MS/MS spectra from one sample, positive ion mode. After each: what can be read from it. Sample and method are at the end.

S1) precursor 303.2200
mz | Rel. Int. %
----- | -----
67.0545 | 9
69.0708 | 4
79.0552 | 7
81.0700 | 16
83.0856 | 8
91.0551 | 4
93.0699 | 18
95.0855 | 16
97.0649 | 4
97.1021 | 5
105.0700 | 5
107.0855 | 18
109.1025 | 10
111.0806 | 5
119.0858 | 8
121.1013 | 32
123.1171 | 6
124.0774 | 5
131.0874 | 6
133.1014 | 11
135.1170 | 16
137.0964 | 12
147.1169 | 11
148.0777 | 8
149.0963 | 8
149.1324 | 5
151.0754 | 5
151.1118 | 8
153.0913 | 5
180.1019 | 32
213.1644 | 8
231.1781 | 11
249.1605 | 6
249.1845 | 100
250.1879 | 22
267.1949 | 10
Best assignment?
Small ions: 123.1171 C9H15+, 109.1025 C8H13+, 95.0855 C7H11+, 93.0699 C7H9+, 83.0856 C6H11+, 81.0700 C6H9+, 79.0552 C6H7+, 67.0545 C5H7+. No confident formula. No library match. It comes off at 3.9 min.

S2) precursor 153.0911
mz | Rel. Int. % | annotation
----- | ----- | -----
55.0186 | 10 | C3H3O+
55.0547 | 19 | C4H7+
56.9656 | 9 | 
57.0343 | 9 | C3H5O+
67.0546 | 36 | C5H7+
69.0702 | 24 | C5H9+
71.0500 | 4 | C4H7O+
72.9374 | 50 | 
79.0544 | 79 | C6H7+
81.0700 | 35 | C6H9+
83.0863 | 7 | C6H11+
90.9477 | 18 | 
91.0550 | 8 | C7H7+
93.0699 | 40 | C7H9+
95.0603 | 17 | 
95.0864 | 16 | C7H11+
97.0658 | 9 | C6H9O+
97.1012 | 13 | C7H13+
107.0500 | 7 | C7H7O+
107.0856 | 78 | C8H11+
108.0901 | 8 | 
108.9592 | 6 | 
109.0660 | 11 | C7H9O+
109.1026 | 18 | C8H13+
111.0450 | 4 | 
111.0805 | 39 | C7H11O+
111.9689 | 5 | 
113.0357 | 7 | 
113.9638 | 100 | 
125.0962 | 83 | C8H13O+
126.1012 | 8 | 
129.9802 | 4 | 
131.9744 | 67 | 
135.0807 | 33 | C9H11O+
135.1169 | 14 | 
153.0911 | 36 | precursor
Annotation?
The ion is C9H13O2+. May be an in-source fragment. Confidence 0.99. It comes off at 3.6 min.

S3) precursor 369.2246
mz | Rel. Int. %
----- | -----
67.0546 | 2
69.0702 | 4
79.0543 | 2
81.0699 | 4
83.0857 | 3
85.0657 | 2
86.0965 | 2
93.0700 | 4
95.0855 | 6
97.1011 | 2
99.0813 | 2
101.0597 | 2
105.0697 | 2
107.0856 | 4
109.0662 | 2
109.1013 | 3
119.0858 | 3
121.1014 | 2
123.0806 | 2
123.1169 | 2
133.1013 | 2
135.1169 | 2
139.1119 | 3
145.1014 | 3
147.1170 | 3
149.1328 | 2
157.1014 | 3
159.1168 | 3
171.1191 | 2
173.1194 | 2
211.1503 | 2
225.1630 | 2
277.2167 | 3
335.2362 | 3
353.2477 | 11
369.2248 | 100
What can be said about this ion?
Losses from the precursor: H2S to 335.2362. Small ions: 159.1168 C12H15+, 157.1014 C12H13+, 149.1328 C11H17+, 147.1170 C11H15+, 145.1014 C11H13+, 135.1169 C10H15+, 133.1013 C10H13+, 123.1169 C9H15+, 119.0858 C9H11+, 109.1013 C8H13+, 109.0662 C7H9O+, 107.0856 C8H11+, 105.0697 C8H9+, 99.0813 C6H11O+, 97.1011 C7H13+, 95.0855 C7H11+, 93.0700 C7H9+, 86.0965 C5H12N+, 85.0657 C5H9O+, 83.0857 C6H11+, 81.0699 C6H9+, 79.0543 C6H7+, 69.0702 C5H9+, 67.0546 C5H7+. Often a marker: 86.0965 (leucine or isoleucine immonium); isomers are possible. No confident formula. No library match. It comes off at 3.7 min.

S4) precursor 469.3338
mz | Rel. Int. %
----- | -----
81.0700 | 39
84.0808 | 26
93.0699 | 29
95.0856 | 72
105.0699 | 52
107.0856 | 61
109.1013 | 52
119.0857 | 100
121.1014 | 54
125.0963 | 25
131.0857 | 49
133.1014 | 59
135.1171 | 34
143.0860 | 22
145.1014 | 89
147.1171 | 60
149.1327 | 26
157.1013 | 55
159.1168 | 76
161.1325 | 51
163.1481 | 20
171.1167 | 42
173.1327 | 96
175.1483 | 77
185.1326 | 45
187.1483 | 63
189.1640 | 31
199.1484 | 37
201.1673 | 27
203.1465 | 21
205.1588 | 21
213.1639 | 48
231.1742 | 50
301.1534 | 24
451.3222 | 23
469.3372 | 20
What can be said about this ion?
Losses from the precursor: H2O to 451.3222. Small ions: 173.1327 C13H17+, 163.1481 C12H19+, 161.1325 C12H17+, 159.1168 C12H15+, 157.1013 C12H13+, 149.1327 C11H17+, 147.1171 C11H15+, 145.1014 C11H13+, 143.0860 C11H11+, 135.1171 C10H15+, 133.1014 C10H13+, 131.0857 C10H11+, 119.0857 C9H11+, 109.1013 C8H13+, 107.0856 C8H11+, 105.0699 C8H9+, 95.0856 C7H11+, 93.0699 C7H9+, 84.0808 C5H10N+, 81.0700 C6H9+. Often a marker: 84.0808 (lysine or pipecolate immonium); isomers are possible. No confident formula. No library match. It comes off at 3.8 min.

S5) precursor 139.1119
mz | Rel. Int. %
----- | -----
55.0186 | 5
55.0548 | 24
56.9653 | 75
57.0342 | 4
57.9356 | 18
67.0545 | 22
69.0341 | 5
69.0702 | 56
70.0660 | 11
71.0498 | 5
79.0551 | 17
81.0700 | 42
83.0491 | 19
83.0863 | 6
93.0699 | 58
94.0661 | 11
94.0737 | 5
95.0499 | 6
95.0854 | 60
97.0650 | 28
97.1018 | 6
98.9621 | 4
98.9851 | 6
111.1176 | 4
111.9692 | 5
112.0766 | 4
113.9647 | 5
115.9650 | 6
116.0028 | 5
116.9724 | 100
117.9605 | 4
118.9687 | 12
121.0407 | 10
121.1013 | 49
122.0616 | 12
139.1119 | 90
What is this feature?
Losses from the precursor: C3H6 to 97.0650, C2H6O to 93.0699, C4H8 to 83.0491. Small ions: 97.1018 C7H13+, 95.0854 C7H11+, 95.0499 C6H7O+, 94.0661 C6H8N+, 93.0699 C7H9+, 83.0863 C6H11+, 81.0700 C6H9+, 79.0551 C6H7+, 70.0660 C4H8N+, 69.0702 C5H9+, 67.0545 C5H7+, 55.0548 C4H7+, 55.0186 C3H3O+. No confident formula. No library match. It comes off at 4.1 min.

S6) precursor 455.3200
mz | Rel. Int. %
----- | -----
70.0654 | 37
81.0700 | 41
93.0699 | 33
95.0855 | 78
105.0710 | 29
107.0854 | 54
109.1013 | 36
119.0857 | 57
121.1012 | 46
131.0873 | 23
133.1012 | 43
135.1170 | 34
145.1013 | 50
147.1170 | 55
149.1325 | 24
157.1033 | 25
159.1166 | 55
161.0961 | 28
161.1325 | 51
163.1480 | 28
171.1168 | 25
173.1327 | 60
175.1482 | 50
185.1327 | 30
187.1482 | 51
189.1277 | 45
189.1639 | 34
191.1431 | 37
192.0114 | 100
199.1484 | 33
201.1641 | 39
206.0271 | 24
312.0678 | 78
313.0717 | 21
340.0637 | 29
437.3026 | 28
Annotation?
Small ions: 173.1327 C13H17+, 171.1168 C13H15+, 163.1480 C12H19+, 161.1325 C12H17+, 159.1166 C12H15+, 149.1325 C11H17+, 147.1170 C11H15+, 145.1013 C11H13+, 135.1170 C10H15+, 133.1012 C10H13+, 119.0857 C9H11+, 109.1013 C8H13+, 107.0854 C8H11+, 105.0710 C8H9+, 95.0855 C7H11+, 93.0699 C7H9+, 81.0700 C6H9+, 70.0654 C4H8N+. Often a marker: 70.0654 (proline immonium); isomers are possible. No confident formula. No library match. It comes off at 4.0 min.

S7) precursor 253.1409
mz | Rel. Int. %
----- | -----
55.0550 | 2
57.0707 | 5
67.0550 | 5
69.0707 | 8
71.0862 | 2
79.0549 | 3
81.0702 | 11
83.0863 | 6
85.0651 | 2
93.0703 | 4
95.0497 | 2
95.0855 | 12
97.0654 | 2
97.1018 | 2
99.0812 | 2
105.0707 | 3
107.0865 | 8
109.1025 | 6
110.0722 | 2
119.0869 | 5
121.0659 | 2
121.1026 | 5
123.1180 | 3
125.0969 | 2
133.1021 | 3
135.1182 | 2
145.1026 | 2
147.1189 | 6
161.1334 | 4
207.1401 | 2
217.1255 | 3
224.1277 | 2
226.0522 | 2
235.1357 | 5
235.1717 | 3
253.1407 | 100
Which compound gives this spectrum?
Small ions: 125.0969 C8H13O+, 123.1180 C9H15+, 109.1025 C8H13+, 97.1018 C7H13+, 95.0855 C7H11+, 83.0863 C6H11+, 81.0702 C6H9+, 71.0862 C5H11+, 69.0707 C5H9+, 67.0550 C5H7+, 57.0707 C4H9+, 55.0550 C4H7+. No confident formula. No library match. It comes off at 3.9 min.

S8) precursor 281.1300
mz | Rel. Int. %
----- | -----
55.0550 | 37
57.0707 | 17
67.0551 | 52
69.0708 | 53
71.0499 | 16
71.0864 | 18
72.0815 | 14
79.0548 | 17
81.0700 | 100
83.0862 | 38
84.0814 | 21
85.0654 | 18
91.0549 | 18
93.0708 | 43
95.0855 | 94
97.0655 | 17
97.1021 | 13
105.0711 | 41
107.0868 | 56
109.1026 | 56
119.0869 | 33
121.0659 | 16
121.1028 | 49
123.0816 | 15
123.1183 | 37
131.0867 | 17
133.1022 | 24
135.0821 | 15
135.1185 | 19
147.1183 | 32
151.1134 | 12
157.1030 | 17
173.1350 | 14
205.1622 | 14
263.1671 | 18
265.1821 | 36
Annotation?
Small ions: 133.1022 C10H13+, 131.0867 C10H11+, 123.0816 C8H11O+, 121.0659 C8H9O+, 119.0869 C9H11+, 107.0868 C8H11+, 105.0711 C8H9+, 97.1021 C7H13+, 95.0855 C7H11+, 93.0708 C7H9+, 91.0549 C7H7+, 84.0814 C5H10N+, 83.0862 C6H11+, 81.0700 C6H9+, 79.0548 C6H7+, 72.0815 C4H10N+, 71.0864 C5H11+, 71.0499 C4H7O+, 69.0708 C5H9+, 67.0551 C5H7+, 57.0707 C4H9+, 55.0550 C4H7+. Often a marker: 91.0549 (benzyl or tropylium), 84.0814 (lysine or pipecolate immonium); isomers are possible. No confident formula. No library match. It comes off at 3.9 min.

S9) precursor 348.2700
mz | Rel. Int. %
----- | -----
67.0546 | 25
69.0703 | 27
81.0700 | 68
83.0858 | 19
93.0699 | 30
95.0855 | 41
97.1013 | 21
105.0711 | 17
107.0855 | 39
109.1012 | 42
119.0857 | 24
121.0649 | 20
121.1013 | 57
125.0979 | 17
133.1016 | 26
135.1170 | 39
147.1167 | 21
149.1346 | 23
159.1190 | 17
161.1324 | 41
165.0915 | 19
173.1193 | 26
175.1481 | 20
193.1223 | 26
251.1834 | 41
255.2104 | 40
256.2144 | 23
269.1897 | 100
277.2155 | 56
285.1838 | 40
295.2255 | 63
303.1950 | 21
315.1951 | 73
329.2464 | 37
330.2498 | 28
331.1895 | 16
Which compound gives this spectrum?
Small ions: 161.1324 C12H17+, 147.1167 C11H15+, 135.1170 C10H15+, 133.1016 C10H13+, 119.0857 C9H11+, 109.1012 C8H13+, 107.0855 C8H11+, 105.0711 C8H9+, 97.1013 C7H13+, 95.0855 C7H11+, 93.0699 C7H9+, 83.0858 C6H11+, 81.0700 C6H9+, 69.0703 C5H9+, 67.0546 C5H7+. No confident formula. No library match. It comes off at 4.1 min.

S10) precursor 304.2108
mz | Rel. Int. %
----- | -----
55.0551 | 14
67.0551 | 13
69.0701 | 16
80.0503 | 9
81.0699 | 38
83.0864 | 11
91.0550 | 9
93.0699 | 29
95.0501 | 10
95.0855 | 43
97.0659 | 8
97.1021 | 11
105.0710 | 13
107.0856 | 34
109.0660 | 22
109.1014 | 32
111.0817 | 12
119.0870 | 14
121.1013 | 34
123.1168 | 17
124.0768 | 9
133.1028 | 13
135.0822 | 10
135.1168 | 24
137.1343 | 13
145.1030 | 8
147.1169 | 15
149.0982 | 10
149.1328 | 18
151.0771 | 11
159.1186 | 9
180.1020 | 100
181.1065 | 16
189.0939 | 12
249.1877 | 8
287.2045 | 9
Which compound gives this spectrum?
Small ions: 149.1328 C11H17+, 147.1169 C11H15+, 135.1168 C10H15+, 123.1168 C9H15+, 111.0817 C7H11O+, 109.1014 C8H13+, 107.0856 C8H11+, 105.0710 C8H9+, 97.1021 C7H13+, 97.0659 C6H9O+, 95.0855 C7H11+, 95.0501 C6H7O+, 93.0699 C7H9+, 91.0550 C7H7+, 83.0864 C6H11+, 81.0699 C6H9+, 80.0503 C5H6N+, 69.0701 C5H9+, 67.0551 C5H7+, 55.0551 C4H7+. Formula candidates: C15H30NO5+ (score 0.32, explains 79%). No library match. It comes off at 3.9 min.

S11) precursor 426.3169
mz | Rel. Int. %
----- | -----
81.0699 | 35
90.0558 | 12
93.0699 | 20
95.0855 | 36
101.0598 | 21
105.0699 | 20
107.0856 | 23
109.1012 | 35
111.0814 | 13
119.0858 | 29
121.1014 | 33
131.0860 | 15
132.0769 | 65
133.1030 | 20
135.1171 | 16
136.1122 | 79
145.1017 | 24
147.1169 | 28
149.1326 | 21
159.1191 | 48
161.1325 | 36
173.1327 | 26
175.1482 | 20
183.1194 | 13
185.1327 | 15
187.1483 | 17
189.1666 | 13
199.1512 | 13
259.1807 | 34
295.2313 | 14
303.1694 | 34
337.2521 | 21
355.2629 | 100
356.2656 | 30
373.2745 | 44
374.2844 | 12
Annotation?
Small ions: 173.1327 C13H17+, 161.1325 C12H17+, 149.1326 C11H17+, 147.1169 C11H15+, 145.1017 C11H13+, 136.1122 C9H14N+, 135.1171 C10H15+, 131.0860 C10H11+, 119.0858 C9H11+, 111.0814 C7H11O+, 109.1012 C8H13+, 107.0856 C8H11+, 105.0699 C8H9+, 95.0855 C7H11+, 93.0699 C7H9+, 90.0558 C3H8NO2+, 81.0699 C6H9+. No confident formula. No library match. It comes off at 4.0 min.

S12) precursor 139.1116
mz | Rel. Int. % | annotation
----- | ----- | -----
55.0186 | 5 | C3H3O+
55.0547 | 27 | C4H7+
56.9653 | 65 | 
57.0342 | 9 | C3H5O+
57.9354 | 17 | 
67.0546 | 26 | C5H7+
69.0339 | 7 | C4H5O+
69.0702 | 73 | C5H9+
70.0658 | 5 | 
70.0740 | 4 | 
74.0974 | 12 | 
79.0544 | 21 | C6H7+
80.9458 | 4 | 
81.0700 | 54 | C6H9+
83.0493 | 33 | C5H7O+
83.0862 | 4 | C6H11+
93.0700 | 72 | C7H9+
94.0659 | 8 | 
94.0740 | 5 | 
95.0500 | 10 | C6H7O+
95.0611 | 4 | 
95.0856 | 70 | C7H11+
96.0896 | 4 | 
97.0649 | 25 | C6H9O+
97.1022 | 10 | C7H13+
98.9847 | 8 | 
111.9696 | 9 | 
113.9647 | 4 | 
116.9727 | 78 | 
118.9689 | 12 | 
121.0410 | 11 | 
121.1013 | 51 | 
122.0614 | 10 | 
122.1059 | 5 | 
131.9753 | 4 | 
139.1120 | 100 | precursor
Best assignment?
The ion is C9H15O+. Confidence 1.00. It comes off at 3.7 min.

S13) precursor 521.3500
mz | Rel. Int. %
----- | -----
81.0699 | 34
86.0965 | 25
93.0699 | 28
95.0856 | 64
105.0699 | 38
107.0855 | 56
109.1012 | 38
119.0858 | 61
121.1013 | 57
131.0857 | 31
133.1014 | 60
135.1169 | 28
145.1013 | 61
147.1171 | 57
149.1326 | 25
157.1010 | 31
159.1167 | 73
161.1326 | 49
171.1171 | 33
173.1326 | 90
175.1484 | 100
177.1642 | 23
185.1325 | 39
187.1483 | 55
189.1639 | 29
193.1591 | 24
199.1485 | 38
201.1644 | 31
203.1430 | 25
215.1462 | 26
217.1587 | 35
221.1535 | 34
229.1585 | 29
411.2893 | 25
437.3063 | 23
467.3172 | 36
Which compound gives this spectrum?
Losses from the precursor: 3 H2O to 467.3172. Small ions: 173.1326 C13H17+, 171.1171 C13H15+, 161.1326 C12H17+, 159.1167 C12H15+, 157.1010 C12H13+, 149.1326 C11H17+, 147.1171 C11H15+, 145.1013 C11H13+, 135.1169 C10H15+, 133.1014 C10H13+, 131.0857 C10H11+, 119.0858 C9H11+, 109.1012 C8H13+, 107.0855 C8H11+, 105.0699 C8H9+, 95.0856 C7H11+, 93.0699 C7H9+, 86.0965 C5H12N+, 81.0699 C6H9+. Often a marker: 86.0965 (leucine or isoleucine immonium); isomers are possible. No confident formula. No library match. It comes off at 3.7 min.

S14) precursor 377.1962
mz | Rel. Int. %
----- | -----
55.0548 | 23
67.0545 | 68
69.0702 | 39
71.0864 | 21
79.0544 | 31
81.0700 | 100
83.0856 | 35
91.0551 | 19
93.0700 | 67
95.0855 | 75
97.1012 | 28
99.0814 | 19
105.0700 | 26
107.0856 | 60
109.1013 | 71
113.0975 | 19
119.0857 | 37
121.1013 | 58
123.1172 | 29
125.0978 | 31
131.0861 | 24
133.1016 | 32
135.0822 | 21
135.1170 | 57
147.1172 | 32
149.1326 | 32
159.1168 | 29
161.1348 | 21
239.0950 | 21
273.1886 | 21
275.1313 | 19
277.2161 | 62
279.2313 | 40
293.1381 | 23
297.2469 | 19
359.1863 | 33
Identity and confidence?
Losses from the precursor: H2O to 359.1863. Small ions: 159.1168 C12H15+, 149.1326 C11H17+, 147.1172 C11H15+, 135.1170 C10H15+, 133.1016 C10H13+, 131.0861 C10H11+, 123.1172 C9H15+, 119.0857 C9H11+, 113.0975 C7H13O+, 109.1013 C8H13+, 107.0856 C8H11+, 105.0700 C8H9+, 99.0814 C6H11O+, 97.1012 C7H13+, 95.0855 C7H11+, 93.0700 C7H9+, 91.0551 C7H7+, 83.0856 C6H11+, 81.0700 C6H9+, 79.0544 C6H7+, 71.0864 C5H11+, 69.0702 C5H9+, 67.0545 C5H7+, 55.0548 C4H7+. Often a marker: 91.0551 (benzyl or tropylium); isomers are possible. No confident formula. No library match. It comes off at 4.1 min.

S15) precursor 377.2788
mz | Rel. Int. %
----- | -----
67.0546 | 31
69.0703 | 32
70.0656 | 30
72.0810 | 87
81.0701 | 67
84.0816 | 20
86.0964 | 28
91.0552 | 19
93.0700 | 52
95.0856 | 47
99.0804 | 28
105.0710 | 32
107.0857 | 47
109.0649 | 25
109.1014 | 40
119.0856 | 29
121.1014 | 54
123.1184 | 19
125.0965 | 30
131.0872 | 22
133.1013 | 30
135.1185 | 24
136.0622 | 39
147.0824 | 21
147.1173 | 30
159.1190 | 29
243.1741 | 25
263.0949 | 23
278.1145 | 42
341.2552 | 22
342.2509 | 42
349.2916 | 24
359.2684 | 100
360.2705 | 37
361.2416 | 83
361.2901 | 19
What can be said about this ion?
Losses from the precursor: H2O to 359.2684. Small ions: 147.1173 C11H15+, 133.1013 C10H13+, 119.0856 C9H11+, 109.1014 C8H13+, 107.0857 C8H11+, 105.0710 C8H9+, 95.0856 C7H11+, 93.0700 C7H9+, 91.0552 C7H7+, 86.0964 C5H12N+, 84.0816 C5H10N+, 81.0701 C6H9+, 72.0810 C4H10N+, 70.0656 C4H8N+, 69.0703 C5H9+, 67.0546 C5H7+. Often a marker: 91.0552 (benzyl or tropylium), 86.0964 (leucine or isoleucine immonium), 84.0816 (lysine or pipecolate immonium); isomers are possible. No confident formula. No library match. It comes off at 3.8 min.

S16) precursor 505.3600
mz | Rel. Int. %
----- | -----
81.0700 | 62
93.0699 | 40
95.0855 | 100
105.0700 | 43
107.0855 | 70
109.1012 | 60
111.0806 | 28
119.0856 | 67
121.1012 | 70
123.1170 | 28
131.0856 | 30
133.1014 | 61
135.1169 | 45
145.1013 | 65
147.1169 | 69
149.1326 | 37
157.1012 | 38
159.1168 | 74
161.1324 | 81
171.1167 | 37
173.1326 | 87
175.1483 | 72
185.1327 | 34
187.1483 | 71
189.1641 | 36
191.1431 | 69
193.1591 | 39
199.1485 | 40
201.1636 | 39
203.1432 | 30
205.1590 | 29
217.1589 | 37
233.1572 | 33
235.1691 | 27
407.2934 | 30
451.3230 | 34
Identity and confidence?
Small ions: 173.1326 C13H17+, 161.1324 C12H17+, 159.1168 C12H15+, 157.1012 C12H13+, 149.1326 C11H17+, 147.1169 C11H15+, 145.1013 C11H13+, 135.1169 C10H15+, 133.1014 C10H13+, 131.0856 C10H11+, 123.1170 C9H15+, 119.0856 C9H11+, 109.1012 C8H13+, 107.0855 C8H11+, 105.0700 C8H9+, 95.0855 C7H11+, 93.0699 C7H9+, 81.0700 C6H9+. No confident formula. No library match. It comes off at 4.1 min.

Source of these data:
Organism or sample type: Mus musculus
Acquired on: Q Exactive
Preparation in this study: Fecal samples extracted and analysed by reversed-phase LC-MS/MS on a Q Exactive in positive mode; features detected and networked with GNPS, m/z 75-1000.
Sample metadata: genotype: Ldlr knockout; method: RPLC positive mode Q Exactive; time: age 10 weeks; treatment: intermittent hypoxia and hypercapnia; medium: high-fat diet; health: obstructive sleep apnea model; material: feces
Data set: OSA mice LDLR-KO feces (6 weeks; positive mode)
